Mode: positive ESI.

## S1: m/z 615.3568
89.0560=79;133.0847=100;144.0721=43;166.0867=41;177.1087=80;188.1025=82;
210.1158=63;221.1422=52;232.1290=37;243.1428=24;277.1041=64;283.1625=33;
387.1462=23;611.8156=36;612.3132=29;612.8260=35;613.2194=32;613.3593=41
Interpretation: Ion formula probably C34H51N2O8+. This ion alone may not settle the call. (p = 0.52). RT = 3.0 min.
Peaks: 166.0867 C9H12NO2+; 283.1625 C14H23N2O4+; 387.1462 C21H23O7+

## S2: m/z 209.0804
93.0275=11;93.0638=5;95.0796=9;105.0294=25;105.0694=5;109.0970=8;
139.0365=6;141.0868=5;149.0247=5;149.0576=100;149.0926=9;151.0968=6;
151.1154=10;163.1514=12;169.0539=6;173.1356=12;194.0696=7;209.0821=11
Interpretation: C11H13O4+; most likely C11H12O4 as [M+H]+. No structure assigned. (p = 0.70). RT = 3.2 min.
Structure candidates, most likely first: Genipin, COC(=O)C1=COC(O)C2C(CO)=CCC12 as [M+H-H2O]+ 0.17; 3,3-dimethoxy-1-phenylpropane-1,2-dione, COC(OC)C(=O)C(=O)c1ccccc1 as [M+H]+ 0.04; not listed 0.79
Peaks: 105.0694 C8H9+; 149.0576 C9H9O2+ loss of C2H4O2; 209.0821 precursor

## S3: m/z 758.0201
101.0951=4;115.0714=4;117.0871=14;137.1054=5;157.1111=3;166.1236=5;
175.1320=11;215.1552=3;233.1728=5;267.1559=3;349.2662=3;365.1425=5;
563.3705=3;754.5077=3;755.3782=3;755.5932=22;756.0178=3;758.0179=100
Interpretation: Fragments with one fitting formula: 166.1236 C10H16NO+. RT = 6.0 min

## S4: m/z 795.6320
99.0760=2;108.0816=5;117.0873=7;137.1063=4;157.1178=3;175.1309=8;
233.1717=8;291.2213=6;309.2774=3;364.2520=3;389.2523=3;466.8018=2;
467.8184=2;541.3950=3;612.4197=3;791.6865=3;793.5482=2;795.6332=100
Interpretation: Fragments with one fitting formula: 108.0816 C7H10N+. RT = 6.8 min

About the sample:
Organism or sample type: Homo sapiens
MS platform: maXis
Study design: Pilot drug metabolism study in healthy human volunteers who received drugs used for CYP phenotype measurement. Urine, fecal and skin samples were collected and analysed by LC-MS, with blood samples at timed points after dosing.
Material: skin
Clinical group: healthy
Title: DrugMetabolism
